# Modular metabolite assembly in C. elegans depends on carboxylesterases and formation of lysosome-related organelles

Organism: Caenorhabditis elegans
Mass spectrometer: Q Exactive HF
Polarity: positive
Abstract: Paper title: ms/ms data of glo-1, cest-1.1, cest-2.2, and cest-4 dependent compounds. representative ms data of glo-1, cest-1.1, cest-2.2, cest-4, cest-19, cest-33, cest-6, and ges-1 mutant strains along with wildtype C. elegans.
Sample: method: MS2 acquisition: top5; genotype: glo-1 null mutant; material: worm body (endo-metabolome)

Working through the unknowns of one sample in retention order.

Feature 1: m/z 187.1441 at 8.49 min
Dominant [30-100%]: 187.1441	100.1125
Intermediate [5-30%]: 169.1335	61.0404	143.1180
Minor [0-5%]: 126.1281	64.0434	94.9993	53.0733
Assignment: Likely formula C9H18N2O2 ([M+H]+, ion C9H19N2O2+).
Peak assignments: 187.1441 = C9H19N2O2+ (precursor); 169.1335 = C9H17N2O+; 143.1180 = C7H15N2O+; 126.1281 = C8H16N+; 100.1125 = C6H14N+

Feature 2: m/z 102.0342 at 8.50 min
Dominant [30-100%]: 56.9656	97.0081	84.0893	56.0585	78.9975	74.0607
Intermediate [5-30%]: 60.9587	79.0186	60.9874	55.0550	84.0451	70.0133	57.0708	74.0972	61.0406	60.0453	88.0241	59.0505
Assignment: Formula: undetermined. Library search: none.

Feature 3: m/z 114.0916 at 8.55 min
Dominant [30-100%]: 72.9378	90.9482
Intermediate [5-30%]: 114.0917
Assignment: Best ion formula, uncertain: C6H12NO+. Another ion of the same compound would help confirm this. Some main peaks are unassigned, so the spectrum may be mixed.

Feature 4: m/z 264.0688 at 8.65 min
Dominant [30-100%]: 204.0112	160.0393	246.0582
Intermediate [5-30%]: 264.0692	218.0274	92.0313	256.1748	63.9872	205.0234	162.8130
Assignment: Likely formula C13H13NO3S ([M+H]+, ion C13H14NO3S+).

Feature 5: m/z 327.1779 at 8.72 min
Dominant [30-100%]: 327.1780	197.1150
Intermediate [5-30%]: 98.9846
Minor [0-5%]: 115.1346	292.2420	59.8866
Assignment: Likely formula C15H28O6 ([M+Na]+, ion C15H28NaO6+).
Peak assignments: 327.1780 = C15H28NaO6+ (precursor); 197.1150 = C9H18NaO3+
Possible structures for C15H28O6 [M+Na]+ (probability): ascr#10, CC(CCCCCCC(=O)O)OC1OC(C)C(O)CC1O (0.35); oscr#10, CC1OC(OCCCCCCCCC(=O)O)C(O)CC1O (0.08); COC(=O)CCCCCC(C)OC1OC(C)C(O)CC1O (0.04); not listed (0.53)

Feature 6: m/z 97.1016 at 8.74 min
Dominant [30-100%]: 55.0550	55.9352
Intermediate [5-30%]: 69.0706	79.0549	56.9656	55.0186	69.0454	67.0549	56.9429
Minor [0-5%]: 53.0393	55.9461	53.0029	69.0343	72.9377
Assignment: Losses from the precursor: C2H4 to 69.0706, C3H6 to 55.0550. Fragments with one fitting formula: 69.0706 C5H9+, 67.0549 C5H7+. Formula: undetermined. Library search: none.

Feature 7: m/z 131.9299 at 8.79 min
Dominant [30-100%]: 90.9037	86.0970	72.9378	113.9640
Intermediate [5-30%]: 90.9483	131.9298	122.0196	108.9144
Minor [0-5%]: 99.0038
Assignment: Likely inorganic or metal-containing ion.

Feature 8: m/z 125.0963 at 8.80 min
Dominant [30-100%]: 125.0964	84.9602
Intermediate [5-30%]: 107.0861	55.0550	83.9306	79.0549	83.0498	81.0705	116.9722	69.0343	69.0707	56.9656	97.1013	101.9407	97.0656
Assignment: Likely formula C8H12O ([M+H]+, ion C8H13O+).
Peak assignments: 125.0964 = C8H13O+ (precursor); 107.0861 = C8H11+; 97.1013 = C7H13+; 97.0656 = C6H9O+; 83.0498 = C5H7O+; 81.0705 = C6H9+; 79.0549 = C6H7+; 69.0707 = C5H9+; 69.0343 = C4H5O+; 55.0550 = C4H7+
Possible structures for C8H12O [M+H]+ (probability): 3,5-Dimethyl-2-cyclohexen-1-one, CC1=CC(=O)CC(C)C1 (0.07); 3,4-dimethylcyclohex-2-en-1-one, CC1=CC(=O)CCC1C (0.06); 2,5-dimethylcyclohex-2-en-1-one, CC1=CCC(C)CC1=O (0.05); not listed (0.82)

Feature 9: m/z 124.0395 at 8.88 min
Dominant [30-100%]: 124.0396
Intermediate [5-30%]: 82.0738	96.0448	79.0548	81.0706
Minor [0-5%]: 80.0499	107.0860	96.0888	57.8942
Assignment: Best ion formula, uncertain: C6H6NO2+.

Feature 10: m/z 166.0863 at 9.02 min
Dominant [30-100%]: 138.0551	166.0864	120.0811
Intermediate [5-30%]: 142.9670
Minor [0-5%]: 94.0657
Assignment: Tentatively benzocaine, CCOC(=O)c1ccc(N)cc1 (C9H11NO2, [M+H]+).
Peak assignments: 166.0864 = C9H12NO2+ (precursor); 138.0551 = C7H8NO2+; 120.0811 = C8H10N+; 94.0657 = C6H8N+
Possible structures for C9H11NO2 [M+H]+ (probability): benzocaine, CCOC(=O)c1ccc(N)cc1 (0.66); Ethyl 3-aminobenzoate, CCOC(=O)c1cccc(N)c1 (0.10); not listed (0.24)

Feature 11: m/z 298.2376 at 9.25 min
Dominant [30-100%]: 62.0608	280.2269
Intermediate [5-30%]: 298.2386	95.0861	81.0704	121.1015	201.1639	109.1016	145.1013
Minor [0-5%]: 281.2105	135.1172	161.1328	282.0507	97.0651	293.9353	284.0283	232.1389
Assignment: Tentatively the lipid NAE 15:2;O (C17H31NO3, [M+H]+).
Peak assignments: 298.2386 = C17H32NO3+ (precursor); 201.1639 = C15H21+; 145.1013 = C11H13+; 135.1172 = C10H15+; 121.1015 = C9H13+; 109.1016 = C8H13+; 95.0861 = C7H11+; 81.0704 = C6H9+; 62.0608 = C2H8NO+

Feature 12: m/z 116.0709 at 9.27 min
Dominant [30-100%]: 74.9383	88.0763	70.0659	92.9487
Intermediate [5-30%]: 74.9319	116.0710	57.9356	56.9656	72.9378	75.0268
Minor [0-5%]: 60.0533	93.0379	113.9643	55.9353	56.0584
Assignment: Composition C5H10NO2+; not identified further. Some main peaks are unassigned, so the spectrum may be mixed.

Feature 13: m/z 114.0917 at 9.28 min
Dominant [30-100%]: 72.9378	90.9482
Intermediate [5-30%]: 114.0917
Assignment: Best ion formula, uncertain: C6H12NO+. Another ion of the same compound would help confirm this. Some main peaks are unassigned, so the spectrum may be mixed.

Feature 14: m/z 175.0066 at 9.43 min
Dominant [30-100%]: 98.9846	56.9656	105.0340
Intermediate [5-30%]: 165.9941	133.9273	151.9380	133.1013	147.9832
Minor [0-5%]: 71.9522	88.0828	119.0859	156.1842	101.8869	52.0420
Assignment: Likely inorganic or metal-containing ion.

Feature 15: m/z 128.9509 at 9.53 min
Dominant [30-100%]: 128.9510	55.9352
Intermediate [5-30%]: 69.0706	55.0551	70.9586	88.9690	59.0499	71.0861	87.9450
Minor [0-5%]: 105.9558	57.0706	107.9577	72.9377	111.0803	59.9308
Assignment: Formula: undetermined. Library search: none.

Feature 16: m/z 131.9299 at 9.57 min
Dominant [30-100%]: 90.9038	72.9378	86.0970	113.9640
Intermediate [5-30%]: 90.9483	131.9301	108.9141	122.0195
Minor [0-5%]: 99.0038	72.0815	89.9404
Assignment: Likely inorganic or metal-containing ion.

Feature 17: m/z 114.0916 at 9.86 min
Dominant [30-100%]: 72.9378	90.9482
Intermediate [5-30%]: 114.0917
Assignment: Composition C6H12NO+; not identified further. Another ion of the same compound would help confirm this. Some main peaks are unassigned, so the spectrum may be mixed.

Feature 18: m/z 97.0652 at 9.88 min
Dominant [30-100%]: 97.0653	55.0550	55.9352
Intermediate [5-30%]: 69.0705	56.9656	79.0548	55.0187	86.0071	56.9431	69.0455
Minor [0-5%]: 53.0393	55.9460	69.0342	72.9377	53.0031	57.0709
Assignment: Best ion formula, uncertain: C6H9O+.
Peak assignments: 97.0653 = C6H9O+ (precursor); 79.0548 = C6H7+; 69.0705 = C5H9+; 69.0342 = C4H5O+; 55.0550 = C4H7+; 55.0187 = C3H3O+; 53.0393 = C4H5+

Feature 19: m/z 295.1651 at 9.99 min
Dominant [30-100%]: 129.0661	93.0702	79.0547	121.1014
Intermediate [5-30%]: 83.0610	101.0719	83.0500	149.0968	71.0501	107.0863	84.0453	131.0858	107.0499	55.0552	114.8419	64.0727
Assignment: Likely formula C15H22N2O4 ([M+H]+, ion C15H23N2O4+). Likely class: Carboxylic acids and derivatives.
Peak assignments: 149.0968 = C10H13O+; 131.0858 = C10H11+; 129.0661 = C5H9N2O2+; 121.1014 = C9H13+; 107.0863 = C8H11+; 107.0499 = C7H7O+; 101.0719 = C4H9N2O+; 93.0702 = C7H9+; 84.0453 = C4H6NO+; 83.0610 = C4H7N2+; 83.0500 = C5H7O+; 79.0547 = C6H7+; 71.0501 = C4H7O+; 55.0552 = C4H7+

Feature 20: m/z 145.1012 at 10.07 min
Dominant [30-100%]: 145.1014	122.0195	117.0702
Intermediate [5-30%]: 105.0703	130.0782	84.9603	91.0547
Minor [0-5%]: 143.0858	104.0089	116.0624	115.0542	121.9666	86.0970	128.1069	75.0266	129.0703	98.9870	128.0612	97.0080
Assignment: Composition C11H13+; not identified further.
Peak assignments: 145.1014 = C11H13+ (precursor); 130.0782 = C10H10+•; 117.0702 = C9H9+; 115.0542 = C9H7+; 105.0703 = C8H9+; 91.0547 = C7H7+
Possible structures for C11H14O [M+H-H2O]+ (probability): 4-methyl-1,2,3,4-tetrahydronaphthalen-1-ol, CC1CCC(O)c2ccccc21 (0.07); 1-methyl-3,4-dihydro-2H-naphthalen-1-ol, CC1(O)CCCc2ccccc21 (0.07); 2,2-dimethyl-1,3-dihydroinden-1-ol, CC1(C)Cc2ccccc2C1O (0.03); not listed (0.83)

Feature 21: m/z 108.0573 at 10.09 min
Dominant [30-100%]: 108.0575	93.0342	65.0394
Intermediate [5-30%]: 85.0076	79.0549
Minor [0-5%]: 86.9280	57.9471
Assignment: Fragments with one fitting formula: 93.0342 C6H5O+, 79.0549 C6H7+. Formula: undetermined. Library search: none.

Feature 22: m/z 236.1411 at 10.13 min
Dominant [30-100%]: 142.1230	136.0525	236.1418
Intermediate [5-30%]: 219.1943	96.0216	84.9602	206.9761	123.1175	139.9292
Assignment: Fragments with one fitting formula: 142.1230 C8H16NO+, 123.1175 C9H15+. Ranked ion formulas (unconfirmed): C11H23ClNO2+ 0.09. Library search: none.
